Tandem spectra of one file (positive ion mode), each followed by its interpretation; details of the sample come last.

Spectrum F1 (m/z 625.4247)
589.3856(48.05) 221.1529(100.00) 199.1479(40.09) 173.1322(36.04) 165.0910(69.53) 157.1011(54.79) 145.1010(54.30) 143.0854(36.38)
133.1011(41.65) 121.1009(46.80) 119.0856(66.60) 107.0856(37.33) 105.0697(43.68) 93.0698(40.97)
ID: Ion formula probably C42H57O4+. Class: Prenol lipids. Estimated probability 0.55. RT = 519 s.
Assigned peaks: 221.1529 C14H21O2+; 199.1479 C15H19+; 173.1322 C13H17+; 165.0910 C10H13O2+; 157.1011 C12H13+; 145.1010 C11H13+; 143.0854 C11H11+; 133.1011 C10H13+; 121.1009 C9H13+; 119.0856 C9H11+; 107.0856 C8H11+; 105.0697 C8H9+; 93.0698 C7H9+

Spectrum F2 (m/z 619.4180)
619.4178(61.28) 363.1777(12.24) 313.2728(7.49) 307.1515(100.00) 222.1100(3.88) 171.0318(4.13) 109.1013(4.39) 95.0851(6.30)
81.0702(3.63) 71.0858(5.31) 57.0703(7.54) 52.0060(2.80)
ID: Ion formula probably C34H60NaO8+. Estimated probability 0.71. RT = 528 s.
Assigned peaks: 619.4178 C34H60NaO8+ (precursor); 363.1777 C18H28NaO6+; 313.2728 C19H37O3+; 307.1515 C15H24NaO5+; 109.1013 C8H13+; 95.0851 C7H11+; 71.0858 C5H11+; 57.0703 C4H9+

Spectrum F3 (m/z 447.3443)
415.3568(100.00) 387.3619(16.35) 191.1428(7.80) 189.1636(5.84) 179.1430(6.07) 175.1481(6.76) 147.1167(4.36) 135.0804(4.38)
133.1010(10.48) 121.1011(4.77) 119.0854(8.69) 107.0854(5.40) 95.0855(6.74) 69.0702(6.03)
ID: Ion formula probably C26H48NaO4+. Another ion of the same compound would help confirm this. RT = 529 s

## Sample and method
Source given for the study: environmental samples
Acquired on: Q Exactive
Preparation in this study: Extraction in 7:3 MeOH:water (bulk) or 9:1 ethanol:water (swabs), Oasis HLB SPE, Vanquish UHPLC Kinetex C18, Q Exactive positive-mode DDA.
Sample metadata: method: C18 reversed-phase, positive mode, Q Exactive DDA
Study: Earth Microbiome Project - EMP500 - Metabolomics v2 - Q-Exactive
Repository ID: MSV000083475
